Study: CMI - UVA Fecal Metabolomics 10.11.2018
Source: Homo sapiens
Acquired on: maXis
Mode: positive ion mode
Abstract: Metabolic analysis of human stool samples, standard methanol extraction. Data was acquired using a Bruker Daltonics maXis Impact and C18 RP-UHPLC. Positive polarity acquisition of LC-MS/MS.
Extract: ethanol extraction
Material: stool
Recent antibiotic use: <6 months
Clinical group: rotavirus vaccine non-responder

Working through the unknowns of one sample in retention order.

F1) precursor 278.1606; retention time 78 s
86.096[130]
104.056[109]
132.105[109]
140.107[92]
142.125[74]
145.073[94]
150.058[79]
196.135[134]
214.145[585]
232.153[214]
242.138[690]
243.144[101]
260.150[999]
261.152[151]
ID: Tentative composition C12H24NO6+. A better scan would help confirm this.
Assigned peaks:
m/z 86.096 C5H12N+
m/z 140.107 C8H14NO+
m/z 214.145 C11H20NO3+
m/z 260.150 C12H22NO5+

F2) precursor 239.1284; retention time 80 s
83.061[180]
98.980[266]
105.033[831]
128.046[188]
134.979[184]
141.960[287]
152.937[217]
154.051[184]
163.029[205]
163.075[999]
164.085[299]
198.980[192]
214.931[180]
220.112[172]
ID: Tentative composition C13H19O4+. Much of the strong signal is not assigned to this ion.

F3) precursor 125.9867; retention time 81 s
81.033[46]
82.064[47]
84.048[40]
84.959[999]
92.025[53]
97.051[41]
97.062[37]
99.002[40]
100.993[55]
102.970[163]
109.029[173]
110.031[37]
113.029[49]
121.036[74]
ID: Likely calcium adduct ion: CaC3H4NO2+.

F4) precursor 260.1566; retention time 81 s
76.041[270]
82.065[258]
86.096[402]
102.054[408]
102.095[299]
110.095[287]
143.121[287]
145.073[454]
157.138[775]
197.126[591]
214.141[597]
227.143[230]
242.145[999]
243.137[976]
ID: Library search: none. No confident formula. Losses from the precursor: H2O to 242.145. Small ions: 86.096 C5H12N+. Possible markers: 86.096 (leucine or isoleucine immonium).

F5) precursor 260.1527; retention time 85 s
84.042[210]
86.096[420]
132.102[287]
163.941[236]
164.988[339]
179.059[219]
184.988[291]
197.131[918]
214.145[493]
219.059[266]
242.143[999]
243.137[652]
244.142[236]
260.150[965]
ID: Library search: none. No confident formula. Losses from the precursor: H2O to 242.143. Small ions: 86.096 C5H12N+. Possible markers: 86.096 (leucine or isoleucine immonium).

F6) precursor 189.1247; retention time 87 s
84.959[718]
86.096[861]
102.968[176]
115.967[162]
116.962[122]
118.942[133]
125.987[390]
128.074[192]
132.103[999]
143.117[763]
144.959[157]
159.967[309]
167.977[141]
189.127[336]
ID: Likely formula C8H16N2O3 ([M+H]+, ion C8H17N2O3+).

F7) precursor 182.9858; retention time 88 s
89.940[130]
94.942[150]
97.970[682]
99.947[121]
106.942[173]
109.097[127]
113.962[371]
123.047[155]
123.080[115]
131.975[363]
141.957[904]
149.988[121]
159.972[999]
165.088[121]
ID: Reads as inorganic or metal-containing ion.

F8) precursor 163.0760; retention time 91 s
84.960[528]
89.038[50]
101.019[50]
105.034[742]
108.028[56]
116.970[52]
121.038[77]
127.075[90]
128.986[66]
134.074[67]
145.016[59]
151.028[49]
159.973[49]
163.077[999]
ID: Likely formula C10H10O2 ([M+H]+, ion C10H11O2+).
Assigned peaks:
m/z 105.034 C7H5O+
m/z 163.077 precursor
Candidates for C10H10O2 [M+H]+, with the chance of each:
Benzoylacetone, CC(=O)CC(=O)c1ccccc1 0.13
Allyl benzoate, C=CCOC(=O)c1ccccc1 0.09
deca-1,9-dien-4,6-diyne-3,8-diol, C=CC(O)C#CC#CC(O)C=C 0.04
not listed 0.74
